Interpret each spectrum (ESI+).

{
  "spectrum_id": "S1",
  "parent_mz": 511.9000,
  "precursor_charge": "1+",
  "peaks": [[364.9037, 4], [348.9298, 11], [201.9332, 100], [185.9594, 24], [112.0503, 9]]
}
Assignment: Likely inorganic or metal-containing ion. (p = 0.80). RT 16 s.

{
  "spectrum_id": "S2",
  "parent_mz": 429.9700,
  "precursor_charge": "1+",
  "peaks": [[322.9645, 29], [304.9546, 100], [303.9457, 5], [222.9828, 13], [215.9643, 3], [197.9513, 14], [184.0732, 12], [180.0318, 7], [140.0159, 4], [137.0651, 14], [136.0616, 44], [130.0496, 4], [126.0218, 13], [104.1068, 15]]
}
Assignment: Likely inorganic or metal-containing ion. (p = 0.80). RT 19 s.

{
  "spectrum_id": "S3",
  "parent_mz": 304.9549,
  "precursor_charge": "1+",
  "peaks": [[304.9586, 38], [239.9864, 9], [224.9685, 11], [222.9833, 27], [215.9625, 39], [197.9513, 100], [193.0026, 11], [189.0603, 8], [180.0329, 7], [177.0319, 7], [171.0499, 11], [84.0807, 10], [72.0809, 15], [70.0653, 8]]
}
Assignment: Low-mass fragments fit 84.0807 C5H10N+, 72.0809 C4H10N+, 70.0653 C4H8N+. No confident formula. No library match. RT 19 s.

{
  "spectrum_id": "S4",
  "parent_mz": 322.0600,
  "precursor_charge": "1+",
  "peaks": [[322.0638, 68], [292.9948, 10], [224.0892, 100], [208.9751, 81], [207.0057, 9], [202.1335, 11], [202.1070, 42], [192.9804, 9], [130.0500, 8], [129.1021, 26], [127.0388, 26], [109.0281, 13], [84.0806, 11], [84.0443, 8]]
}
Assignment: Low-mass fragments fit 130.0500 C5H8NO3+, 127.0388 C6H7O3+, 109.0281 C6H5O2+, 84.0806 C5H10N+, 84.0443 C4H6NO+. No confident formula. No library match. RT 24 s.

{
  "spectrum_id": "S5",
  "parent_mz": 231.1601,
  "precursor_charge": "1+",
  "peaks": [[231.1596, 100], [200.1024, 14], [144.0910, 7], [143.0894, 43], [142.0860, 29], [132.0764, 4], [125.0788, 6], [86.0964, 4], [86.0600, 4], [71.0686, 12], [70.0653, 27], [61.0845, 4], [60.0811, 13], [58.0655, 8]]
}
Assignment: Low-mass fragments fit 70.0653 C4H8N+, 60.0811 C3H10N+, 58.0655 C3H8N+. No confident formula. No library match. RT 24 s.

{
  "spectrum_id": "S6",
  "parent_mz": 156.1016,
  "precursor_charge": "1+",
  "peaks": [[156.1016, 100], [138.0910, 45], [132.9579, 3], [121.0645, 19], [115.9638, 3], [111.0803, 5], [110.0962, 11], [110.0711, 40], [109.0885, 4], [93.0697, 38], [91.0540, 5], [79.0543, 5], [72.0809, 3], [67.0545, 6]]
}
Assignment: Ion formula probably C8H14NO2+. This spectrum alone may not be enough to confirm it. (p = 0.83). RT 26 s.
Peaks:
  156.1016 = C8H14NO2+ precursor
  138.0910 = C8H12NO+
  121.0645 = C8H9O+
  111.0803 = C7H11O+
  110.0962 = C7H12N+
  93.0697 = C7H9+
  91.0540 = C7H7+
  79.0543 = C6H7+
  72.0809 = C4H10N+
  67.0545 = C5H7+

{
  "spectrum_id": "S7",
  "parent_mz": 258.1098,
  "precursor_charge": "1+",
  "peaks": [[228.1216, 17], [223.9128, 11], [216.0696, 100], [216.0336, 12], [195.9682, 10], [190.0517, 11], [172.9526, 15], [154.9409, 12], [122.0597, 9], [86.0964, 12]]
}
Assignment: Ion formula probably C8H21NO6P+. A better scan would help confirm this. Much of the strong signal is not assigned to this ion. RT 30 s.

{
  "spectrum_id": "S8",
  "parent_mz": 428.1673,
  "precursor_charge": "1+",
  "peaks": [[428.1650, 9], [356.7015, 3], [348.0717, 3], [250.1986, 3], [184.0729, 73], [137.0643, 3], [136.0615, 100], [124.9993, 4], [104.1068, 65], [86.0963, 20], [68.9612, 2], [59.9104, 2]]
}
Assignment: The ion is C16H31NO10P+. Likely class: Glycerophospholipids. (p = 0.96). RT 32 s.
Peaks:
  428.1650 = C16H31NO10P+ precursor
  184.0729 = C5H15NO4P+
  124.9993 = C2H6O4P+
  104.1068 = C5H14NO+
  86.0963 = C5H12N+
Possible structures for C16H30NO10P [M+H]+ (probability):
  CC(=O)OC(COC(=O)CCCCC(=O)O)COP(=O)([O-])OCC[N+](C)(C)C (in silico) (5%)
  CC(=O)OCC(COP(=O)([O-])OCC[N+](C)(C)C)OC(=O)CCCCC(=O)O (in silico) (4%)
  C[N+](C)(C)CCOP(=O)([O-])OCC(OC(=O)CCCCCCC(=O)O)C(=O)O (in silico) (3%)
  other (88%)

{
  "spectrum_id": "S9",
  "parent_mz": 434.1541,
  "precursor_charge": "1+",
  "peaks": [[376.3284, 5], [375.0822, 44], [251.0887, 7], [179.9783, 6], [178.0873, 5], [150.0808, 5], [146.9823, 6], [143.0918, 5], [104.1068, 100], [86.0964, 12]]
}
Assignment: Tentatively the lipid LPC 8:2;O2 (C16H30NO9P, [M+Na]+). Another ion of the same compound would help confirm this. (p = 0.58). RT 32 s.
Peaks:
  375.0822 = C13H21NaO9P+
  251.0887 = C11H16NaO5+
  146.9823 = C2H5NaO4P+
  104.1068 = C5H14NO+
  86.0964 = C5H12N+

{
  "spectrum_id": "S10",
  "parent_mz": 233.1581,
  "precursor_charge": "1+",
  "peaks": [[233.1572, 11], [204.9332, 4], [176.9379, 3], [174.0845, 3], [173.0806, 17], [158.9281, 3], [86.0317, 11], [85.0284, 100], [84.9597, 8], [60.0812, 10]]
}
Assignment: The ion is C11H22NO4+. Likely class: Fatty Acyls. The selected precursor is its M+1 isotope peak. (p = 0.96). RT 37 s.

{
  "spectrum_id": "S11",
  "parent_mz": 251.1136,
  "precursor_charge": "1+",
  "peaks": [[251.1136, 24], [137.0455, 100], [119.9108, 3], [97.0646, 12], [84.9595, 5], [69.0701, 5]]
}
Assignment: Likely formula C11H14N4O3 ([M+H]+, ion C11H15N4O3+). A better scan would help confirm this. (p = 0.87). RT 44 s.
Peaks:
  251.1136 = C11H15N4O3+ precursor
  137.0455 = C5H5N4O+
  97.0646 = C6H9O+
  69.0701 = C5H9+

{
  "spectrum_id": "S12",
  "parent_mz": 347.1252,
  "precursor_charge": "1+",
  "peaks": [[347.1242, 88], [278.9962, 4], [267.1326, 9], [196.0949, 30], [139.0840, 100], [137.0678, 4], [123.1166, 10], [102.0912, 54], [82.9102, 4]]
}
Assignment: Low-mass fragments fit 123.1166 C9H15+, 102.0912 C5H12NO+. No confident formula. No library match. RT 59 s.

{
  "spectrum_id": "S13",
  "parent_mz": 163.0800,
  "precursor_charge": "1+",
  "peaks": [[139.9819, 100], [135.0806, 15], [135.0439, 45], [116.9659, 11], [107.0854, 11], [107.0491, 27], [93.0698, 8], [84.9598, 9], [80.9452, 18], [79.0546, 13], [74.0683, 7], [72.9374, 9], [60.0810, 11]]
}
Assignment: No confident formula. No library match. RT 66 s.

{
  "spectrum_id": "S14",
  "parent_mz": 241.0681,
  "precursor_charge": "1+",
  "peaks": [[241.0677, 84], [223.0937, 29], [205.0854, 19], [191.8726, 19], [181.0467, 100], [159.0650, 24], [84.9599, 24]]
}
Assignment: Tentatively triacetin, CC(=O)OCC(COC(C)=O)OC(C)=O (C9H14O6, [M+Na]+). A better scan would help confirm this. (p = 0.53). RT 69 s.
Peaks:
  241.0677 = C9H14NaO6+ precursor
  181.0467 = C7H10NaO4+
  159.0650 = C7H11O4+
Possible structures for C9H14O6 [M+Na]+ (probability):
  triacetin, CC(=O)OCC(COC(C)=O)OC(C)=O (53%)
  other (47%)

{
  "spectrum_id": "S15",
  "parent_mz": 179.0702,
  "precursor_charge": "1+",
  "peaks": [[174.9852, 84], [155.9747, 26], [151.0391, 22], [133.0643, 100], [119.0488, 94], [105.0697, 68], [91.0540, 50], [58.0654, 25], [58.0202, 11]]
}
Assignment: Neutral losses: C2H4 to 151.0391, CH2O2 to 133.0643, C2H4O2 to 119.0488, C2H2O3 to 105.0697. Low-mass fragments fit 105.0697 C8H9+, 91.0540 C7H7+, 58.0654 C3H8N+. No confident formula. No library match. RT 98 s.

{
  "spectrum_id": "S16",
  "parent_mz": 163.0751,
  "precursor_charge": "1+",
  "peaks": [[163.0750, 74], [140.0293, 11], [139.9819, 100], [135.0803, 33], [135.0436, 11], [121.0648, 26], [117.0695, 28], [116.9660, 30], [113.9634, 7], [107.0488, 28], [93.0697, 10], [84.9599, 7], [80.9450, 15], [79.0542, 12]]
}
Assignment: The ion is C10H11O2+. RT 116 s.

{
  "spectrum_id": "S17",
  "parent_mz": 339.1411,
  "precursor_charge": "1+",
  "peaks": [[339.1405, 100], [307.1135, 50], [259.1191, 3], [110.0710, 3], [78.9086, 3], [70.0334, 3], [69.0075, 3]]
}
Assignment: Ion formula probably C15H24NaO7+. A better scan would help confirm this. (p = 0.78). RT 117 s.
Peaks:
  339.1405 = C15H24NaO7+ precursor
  307.1135 = C14H20NaO6+

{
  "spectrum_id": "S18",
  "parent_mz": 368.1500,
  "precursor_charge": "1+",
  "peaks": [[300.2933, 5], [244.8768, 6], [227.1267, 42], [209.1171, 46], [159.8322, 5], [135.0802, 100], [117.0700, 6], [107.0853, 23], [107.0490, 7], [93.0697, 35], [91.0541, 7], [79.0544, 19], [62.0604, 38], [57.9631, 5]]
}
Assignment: Low-mass fragments fit 135.0802 C9H11O+, 117.0700 C9H9+, 107.0853 C8H11+, 107.0490 C7H7O+, 93.0697 C7H9+, 91.0541 C7H7+, 79.0544 C6H7+, 62.0604 C2H8NO+. Ranked ion formulas (unconfirmed): C18H26NO5S+, score 0.20. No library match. RT 127 s.

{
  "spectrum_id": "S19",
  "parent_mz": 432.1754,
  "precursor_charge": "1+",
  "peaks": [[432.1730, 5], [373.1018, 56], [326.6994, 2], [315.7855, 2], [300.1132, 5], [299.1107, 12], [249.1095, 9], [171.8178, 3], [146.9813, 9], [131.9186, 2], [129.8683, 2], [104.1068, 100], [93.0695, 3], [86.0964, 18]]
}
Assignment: Ion formula probably C21H26N3O7+. Another ion of the same compound would help confirm this. (p = 0.56). RT 134 s.
Peaks:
  432.1730 = C21H26N3O7+ precursor
  373.1018 = C18H17N2O7+
  104.1068 = C5H14NO+
  86.0964 = C5H12N+

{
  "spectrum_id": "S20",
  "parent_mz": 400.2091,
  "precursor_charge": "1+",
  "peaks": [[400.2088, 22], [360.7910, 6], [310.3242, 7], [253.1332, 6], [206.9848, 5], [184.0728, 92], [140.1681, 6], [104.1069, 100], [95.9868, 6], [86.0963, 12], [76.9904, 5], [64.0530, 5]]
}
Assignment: Tentatively the lipid LPC 8:0;O (C16H34NO8P, [M+H]+). (p = 0.60). RT 134 s.
Peaks:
  400.2088 = C16H35NO8P+ precursor
  184.0728 = C5H15NO4P+
  104.1069 = C5H14NO+
  86.0963 = C5H12N+

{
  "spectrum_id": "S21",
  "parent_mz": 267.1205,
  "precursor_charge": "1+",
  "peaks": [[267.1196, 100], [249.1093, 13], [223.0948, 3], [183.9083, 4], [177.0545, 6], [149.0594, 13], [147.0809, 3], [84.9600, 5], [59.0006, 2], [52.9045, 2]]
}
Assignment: Ion formula probably C12H20NaO5+. (p = 0.67). RT 135 s.
Peaks:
  267.1196 = C12H20NaO5+ precursor
  249.1093 = C12H18NaO4+
  149.0594 = C9H9O2+
  147.0809 = C10H11O+

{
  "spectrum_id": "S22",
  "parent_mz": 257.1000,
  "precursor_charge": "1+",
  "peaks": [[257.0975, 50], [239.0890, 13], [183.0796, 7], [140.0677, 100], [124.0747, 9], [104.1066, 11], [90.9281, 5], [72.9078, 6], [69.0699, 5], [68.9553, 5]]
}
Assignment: Neutral losses: H2O to 239.0890. Low-mass fragments fit 104.1066 C5H14NO+, 69.0699 C5H9+. Ranked ion formulas (unconfirmed): C11H14N4NaO2+, score 0.17. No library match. RT 139 s.

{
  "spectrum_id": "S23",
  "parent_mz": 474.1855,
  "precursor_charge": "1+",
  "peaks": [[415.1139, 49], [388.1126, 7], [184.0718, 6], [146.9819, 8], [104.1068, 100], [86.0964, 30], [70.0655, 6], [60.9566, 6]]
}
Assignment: Neutral losses: C3H9N to 415.1139. Ranked ion formulas (unconfirmed): C23H28N3O8+, score 0.57. If right, neutral C23H27N3O8, [M+H]+. Assuming C23H28N3O8+: peaks explained: 415.1139 C20H19N2O8+, 388.1126 C18H18N3O7+, 184.0718 C7H10N3O3+, 104.1068 C5H14NO+, 86.0964 C5H12N+, 70.0655 C4H8N+. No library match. RT 141 s.

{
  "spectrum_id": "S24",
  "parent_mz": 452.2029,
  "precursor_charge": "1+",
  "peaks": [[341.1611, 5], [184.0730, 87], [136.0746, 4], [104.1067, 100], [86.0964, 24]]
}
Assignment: Ion formula probably C19H35NO9P+. Likely class: Glycerophospholipids. (p = 0.60). RT 141 s.
Peaks:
  184.0730 = C5H15NO4P+
  136.0746 = C8H10NO+
  104.1067 = C5H14NO+
  86.0964 = C5H12N+

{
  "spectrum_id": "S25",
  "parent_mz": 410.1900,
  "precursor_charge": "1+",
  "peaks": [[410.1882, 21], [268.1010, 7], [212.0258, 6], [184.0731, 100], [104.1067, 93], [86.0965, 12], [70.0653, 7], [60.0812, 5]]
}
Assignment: Tentatively the lipid LPC 9:1;O2 (C17H34NO9P, [M+H-H2O]+). (p = 0.57). RT 151 s.
Peaks:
  410.1882 = C17H33NO8P+ precursor
  184.0731 = C5H15NO4P+
  104.1067 = C5H14NO+
  86.0965 = C5H12N+
  70.0653 = C4H8N+
  60.0812 = C3H10N+

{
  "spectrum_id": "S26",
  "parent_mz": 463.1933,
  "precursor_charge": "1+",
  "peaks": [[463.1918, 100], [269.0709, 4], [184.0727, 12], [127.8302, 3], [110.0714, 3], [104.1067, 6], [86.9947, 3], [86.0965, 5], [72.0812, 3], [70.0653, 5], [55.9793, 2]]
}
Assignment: Low-mass fragments fit 104.1067 C5H14NO+, 86.0965 C5H12N+, 72.0812 C4H10N+, 70.0653 C4H8N+. No confident formula. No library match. RT 153 s.

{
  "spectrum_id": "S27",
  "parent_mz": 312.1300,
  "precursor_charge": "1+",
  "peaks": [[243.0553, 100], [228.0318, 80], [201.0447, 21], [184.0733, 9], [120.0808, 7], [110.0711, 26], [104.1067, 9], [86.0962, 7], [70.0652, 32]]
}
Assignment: Low-mass fragments fit 120.0808 C8H10N+, 110.0711 C5H8N3+, 104.1067 C5H14NO+, 86.0962 C5H12N+, 70.0652 C4H8N+. No confident formula. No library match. RT 155 s.

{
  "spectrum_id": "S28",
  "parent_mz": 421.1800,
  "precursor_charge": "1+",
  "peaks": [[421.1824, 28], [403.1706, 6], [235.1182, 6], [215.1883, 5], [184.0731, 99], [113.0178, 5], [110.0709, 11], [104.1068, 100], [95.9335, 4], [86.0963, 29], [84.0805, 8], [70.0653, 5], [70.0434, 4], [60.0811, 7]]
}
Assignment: Low-mass fragments fit 110.0709 C5H8N3+, 104.1068 C5H14NO+, 86.0963 C5H12N+, 84.0805 C5H10N+, 70.0653 C4H8N+, 60.0811 C3H10N+. No confident formula. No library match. RT 157 s.

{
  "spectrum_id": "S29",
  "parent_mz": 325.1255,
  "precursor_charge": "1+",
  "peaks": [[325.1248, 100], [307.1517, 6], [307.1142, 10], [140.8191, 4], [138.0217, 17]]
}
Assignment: Ion formula probably C14H22NaO7+. Another ion of the same compound would help confirm this. RT 158 s.

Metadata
Organism: Mus musculus
Acquired on: Q Exactive
Preparation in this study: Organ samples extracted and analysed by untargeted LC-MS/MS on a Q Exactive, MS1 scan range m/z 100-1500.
Sample: sex: female
Study: ABX 3D Mouse Plates 22-28
Tags: 3DMouse
MassIVE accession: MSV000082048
